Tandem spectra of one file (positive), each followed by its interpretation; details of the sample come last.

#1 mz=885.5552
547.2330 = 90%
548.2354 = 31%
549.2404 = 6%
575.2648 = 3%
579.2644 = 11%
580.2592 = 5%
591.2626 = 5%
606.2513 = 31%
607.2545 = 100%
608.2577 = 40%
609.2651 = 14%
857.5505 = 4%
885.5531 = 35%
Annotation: C55H73N4O6+; most likely C55H72N4O6 as [M+H]+. No structure assigned. Class: Tetrapyrroles and derivatives. A better scan would help confirm this. Estimated probability 0.83. Retention 11.4 min.
Peak formulas, by exact mass: m/z 547.2330 C33H31N4O4+ | m/z 591.2626 C35H35N4O5+ | m/z 607.2545 C35H35N4O6+ | m/z 885.5531 C55H73N4O6+ precursor
Chance of each structure for C55H72N4O6 [M+H]+: C=CC1=C(C)C2=NC1=CC1=NC(=C(CC)C1=CO)C=c1[nH]c3c(c1C)C(=O)C(C(=O)OC)C=3C1=NC(=C2)C(C)C1CCC(=O)OCC=C(C)CCCC(C)CCCC(C)CCCC(C)C 0.30 | C=CC1=C(C)C2=NC1=CC1=NC(=CC3=NC4=C(C5=NC(=C2)C(C)C5CCC(=O)OCC=C(C)CCCC(C)CCCC(C)CCCC(C)C)C(O)(C(=O)OC)C(=O)C4=C3C)C(CC)=C1C 0.06 | C=CC1=C2C=C3N=C(C=c4[nH]c5c(c4C)C(=O)C(C(=O)OC)C=5C4=NC(=CC(=N2)C1=CO)C(C)C4CCC(=O)OCC=C(C)CCCC(C)CCCC(C)CCCC(C)C)C(CC)=C3C 0.03 | none of these 0.61

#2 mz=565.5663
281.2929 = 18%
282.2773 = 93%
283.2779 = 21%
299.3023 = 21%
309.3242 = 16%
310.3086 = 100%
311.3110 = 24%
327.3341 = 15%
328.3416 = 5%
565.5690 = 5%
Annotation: Composition C36H73N2O2+; not identified further. A better scan would help confirm this. Retention 11.5 min.

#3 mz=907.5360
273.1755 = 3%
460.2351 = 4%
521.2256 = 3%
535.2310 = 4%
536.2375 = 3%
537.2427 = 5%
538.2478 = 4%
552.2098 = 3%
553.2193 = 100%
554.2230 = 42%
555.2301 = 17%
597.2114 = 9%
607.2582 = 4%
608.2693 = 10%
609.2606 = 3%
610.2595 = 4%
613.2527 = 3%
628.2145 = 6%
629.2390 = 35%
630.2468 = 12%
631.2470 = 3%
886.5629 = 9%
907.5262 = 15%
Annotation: Tentative composition C55H72N4NaO6+. Class: Tetrapyrroles and derivatives. Estimated probability 0.72. Retention 11.5 min.
Peak formulas, by exact mass: m/z 537.2427 C38H33O3+ | m/z 553.2193 C33H30N4NaO3+ | m/z 555.2301 C36H31N2O4+ | m/z 597.2114 C34H30N4NaO5+ | m/z 907.5262 C55H72N4NaO6+ precursor
Chance of each structure for C55H72N4O6 [M+Na]+: Pheophytin-b, C=Cc1c(C)c2cc3nc(c4c5[nH]c(cc6nc(cc1[nH]2)C(C=O)=C6CC)c(C)c5C(=O)C4C(=O)OC)C(CCC(=O)OCC=C(C)CCCC(C)CCCC(C)CCCC(C)C)C3C 0.23 | C=CC1=C(C)C2=NC1=CC1=NC(=CC3=NC4=C(C5=NC(=C2)C(C)C5CC(O)C(=O)OCC=C(C)CCCC(C)CCCC(C)CCCC(C)C)C(C(=O)OC)C(=O)C4=C3C)C(CC)=C1C 0.04 | none of these 0.73

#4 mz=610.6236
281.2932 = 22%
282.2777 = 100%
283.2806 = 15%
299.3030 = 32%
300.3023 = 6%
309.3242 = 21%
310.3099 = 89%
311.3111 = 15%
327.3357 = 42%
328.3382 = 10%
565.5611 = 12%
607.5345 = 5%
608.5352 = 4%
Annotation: Formula candidates: C38H80N3O2+, score 0.22. Retention 11.5 min.

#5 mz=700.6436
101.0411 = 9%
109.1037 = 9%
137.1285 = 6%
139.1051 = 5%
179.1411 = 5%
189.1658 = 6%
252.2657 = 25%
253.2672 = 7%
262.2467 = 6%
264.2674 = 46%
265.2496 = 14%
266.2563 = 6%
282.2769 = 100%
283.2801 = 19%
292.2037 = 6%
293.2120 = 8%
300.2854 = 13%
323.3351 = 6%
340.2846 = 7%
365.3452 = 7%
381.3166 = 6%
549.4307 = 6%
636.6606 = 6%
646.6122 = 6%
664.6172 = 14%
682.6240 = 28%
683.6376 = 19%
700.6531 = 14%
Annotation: Composition C42H86NO6+; not identified further. Retention 11.6 min.

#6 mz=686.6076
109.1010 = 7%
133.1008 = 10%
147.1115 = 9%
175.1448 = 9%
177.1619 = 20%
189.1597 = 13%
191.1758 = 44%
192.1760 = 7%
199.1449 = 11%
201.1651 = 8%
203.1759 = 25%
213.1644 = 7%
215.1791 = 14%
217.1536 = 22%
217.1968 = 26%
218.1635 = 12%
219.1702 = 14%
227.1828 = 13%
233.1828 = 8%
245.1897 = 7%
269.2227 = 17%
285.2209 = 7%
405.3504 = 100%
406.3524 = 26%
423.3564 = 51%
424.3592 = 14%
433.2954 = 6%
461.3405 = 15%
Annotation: Composition C44H80NO4+; not identified further. A better scan would help confirm this. Some main peaks are unassigned, so the spectrum may be mixed. Retention 11.8 min.

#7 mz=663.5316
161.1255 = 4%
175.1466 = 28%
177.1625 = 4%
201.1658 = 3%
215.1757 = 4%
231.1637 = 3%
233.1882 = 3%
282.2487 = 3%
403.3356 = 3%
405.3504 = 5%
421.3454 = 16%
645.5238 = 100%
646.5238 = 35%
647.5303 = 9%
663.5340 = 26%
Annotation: Reads as inorganic or metal-containing ion. Estimated probability 0.80. Retention 11.8 min.

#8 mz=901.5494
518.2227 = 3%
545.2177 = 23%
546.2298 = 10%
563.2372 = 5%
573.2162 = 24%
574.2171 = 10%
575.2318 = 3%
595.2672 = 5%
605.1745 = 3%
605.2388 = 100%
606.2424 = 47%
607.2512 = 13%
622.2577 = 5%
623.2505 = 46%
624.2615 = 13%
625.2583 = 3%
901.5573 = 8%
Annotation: Tentatively C=Cc1c(C)c2cc3nc(c4c5[nH]c(cc6nc(cc1[nH]2)C(C=O)=C6CC)c(C)c5C(=O)C4(O)C(=O)OC)C(CCC(=O)OCC=C(C)CCCC(C)CCCC(C)CCCC(C)C)C3C or a related isomer (C55H72N4O7, [M+H]+). Class: Tetrapyrroles and derivatives. Estimated probability 0.51. Retention 11.8 min.
Peak formulas, by exact mass: m/z 545.2177 C33H29N4O4+ | m/z 546.2298 C35H32NO5+ | m/z 573.2162 C36H31NO6+• | m/z 595.2672 C37H39O7+ | m/z 605.2388 C35H33N4O6+ | m/z 623.2505 C35H35N4O7+ | m/z 901.5573 C55H73N4O7+ precursor
Chance of each structure for C55H72N4O7 [M+H]+: C=Cc1c(C)c2cc3nc(c4c5[nH]c(cc6nc(cc1[nH]2)C(C=O)=C6CC)c(C)c5C(=O)C4(O)C(=O)OC)C(CCC(=O)OCC=C(C)CCCC(C)CCCC(C)CCCC(C)C)C3C 0.51 | none of these 0.49

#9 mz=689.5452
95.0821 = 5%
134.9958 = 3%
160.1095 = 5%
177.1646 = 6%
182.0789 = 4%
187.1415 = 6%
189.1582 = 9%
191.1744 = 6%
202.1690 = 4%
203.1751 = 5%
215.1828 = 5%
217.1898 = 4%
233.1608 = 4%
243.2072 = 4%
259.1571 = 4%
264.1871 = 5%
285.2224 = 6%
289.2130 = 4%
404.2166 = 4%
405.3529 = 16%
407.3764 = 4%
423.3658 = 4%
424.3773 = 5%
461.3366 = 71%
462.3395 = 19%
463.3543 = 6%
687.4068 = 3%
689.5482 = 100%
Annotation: Tentative composition C44H74NaO4+. This ion alone may not settle the call. Estimated probability 0.79. Retention 11.8 min.
Peak formulas, by exact mass: m/z 177.1646 C13H21+ | m/z 285.2224 C20H29O+ | m/z 289.2130 C17H30NaO2+ | m/z 405.3529 C30H45+ | m/z 461.3366 C30H46NaO2+ | m/z 689.5482 C44H74NaO4+ precursor

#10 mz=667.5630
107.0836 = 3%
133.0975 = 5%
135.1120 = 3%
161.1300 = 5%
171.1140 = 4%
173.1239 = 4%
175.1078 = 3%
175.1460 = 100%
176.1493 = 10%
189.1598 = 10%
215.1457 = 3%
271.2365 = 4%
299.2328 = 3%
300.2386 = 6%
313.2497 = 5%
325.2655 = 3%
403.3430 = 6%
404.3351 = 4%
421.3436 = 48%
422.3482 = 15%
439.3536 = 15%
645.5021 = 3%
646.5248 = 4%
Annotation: Tentative composition C44H75O4+. A better scan would help confirm this. Some main peaks are unassigned, so the spectrum may be mixed. Retention 11.9 min.

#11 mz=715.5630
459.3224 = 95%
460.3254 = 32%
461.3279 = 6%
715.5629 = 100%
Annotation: Tentative composition C46H76NaO4+. This ion alone may not settle the call. Estimated probability 0.79. Retention 12.0 min.
Peak formulas, by exact mass: m/z 459.3224 C30H44NaO2+ | m/z 715.5629 C46H76NaO4+ precursor

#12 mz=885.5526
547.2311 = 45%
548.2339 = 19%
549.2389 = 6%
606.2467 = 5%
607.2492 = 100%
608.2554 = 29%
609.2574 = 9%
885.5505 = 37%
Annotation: C55H73N4O6+; most likely C55H72N4O6 as [M+H]+. No structure assigned. Retention 12.1 min.

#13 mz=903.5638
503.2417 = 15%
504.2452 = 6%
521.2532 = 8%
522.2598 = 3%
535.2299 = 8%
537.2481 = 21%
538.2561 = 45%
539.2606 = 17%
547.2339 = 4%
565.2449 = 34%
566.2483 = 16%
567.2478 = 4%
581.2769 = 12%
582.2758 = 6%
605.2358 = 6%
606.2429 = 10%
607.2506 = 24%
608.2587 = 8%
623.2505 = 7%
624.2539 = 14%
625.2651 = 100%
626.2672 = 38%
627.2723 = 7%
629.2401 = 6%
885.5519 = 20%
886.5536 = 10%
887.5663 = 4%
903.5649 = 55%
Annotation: C55H75N4O7+; most likely C55H74N4O7 as [M+H]+. No structure assigned. Class: Tetrapyrroles and derivatives. A better scan would help confirm this. Estimated probability 0.73. Retention 12.2 min.
Peak formulas, by exact mass: m/z 537.2481 C32H33N4O4+ | m/z 565.2449 C33H33N4O5+ | m/z 581.2769 C34H37N4O5+ | m/z 605.2358 C35H33N4O6+ | m/z 623.2505 C35H35N4O7+ | m/z 625.2651 C35H37N4O7+ | m/z 885.5519 C55H73N4O6+ loss of H2O | m/z 903.5649 C55H75N4O7+ precursor
Chance of each structure for C55H74N4O7 [M+H]+: C=Cc1c(C)c2cc3nc(c4c5nc(cc6[nH]c(cc1[nH]2)c(C)c6CC)C(C)=C5C(=O)OC4(O)C(=O)OC)C(CCC(=O)OCC=C(C)CCCC(C)CCCC(C)CCCC(C)C)C3C 0.38 | none of these 0.62

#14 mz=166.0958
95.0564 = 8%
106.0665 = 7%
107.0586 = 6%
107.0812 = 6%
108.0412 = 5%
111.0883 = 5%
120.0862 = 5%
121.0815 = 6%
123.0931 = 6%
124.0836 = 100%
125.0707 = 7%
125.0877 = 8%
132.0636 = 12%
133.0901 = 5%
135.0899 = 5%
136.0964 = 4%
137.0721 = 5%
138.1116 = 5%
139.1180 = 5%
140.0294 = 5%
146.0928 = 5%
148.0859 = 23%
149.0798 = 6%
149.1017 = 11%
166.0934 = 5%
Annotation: Mass differences fit H2O to 148.0859. Low-mass fragments fit 107.0812 C3H11N2O2+. Retention 12.2 min.

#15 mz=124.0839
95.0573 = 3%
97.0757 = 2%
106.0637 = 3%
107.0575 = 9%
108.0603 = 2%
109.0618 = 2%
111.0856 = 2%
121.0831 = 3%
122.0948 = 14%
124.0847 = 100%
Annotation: Tentative composition C4H11N3Na+. May be an in-source fragment. Retention 12.2 min.

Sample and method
Sample origin: Atta texana
Acquired on: maXis
Material: fungus garden
Method: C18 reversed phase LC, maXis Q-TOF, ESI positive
Extract: dichloromethane-methanol (2:1)
Setting: fungus garden layer D
Title: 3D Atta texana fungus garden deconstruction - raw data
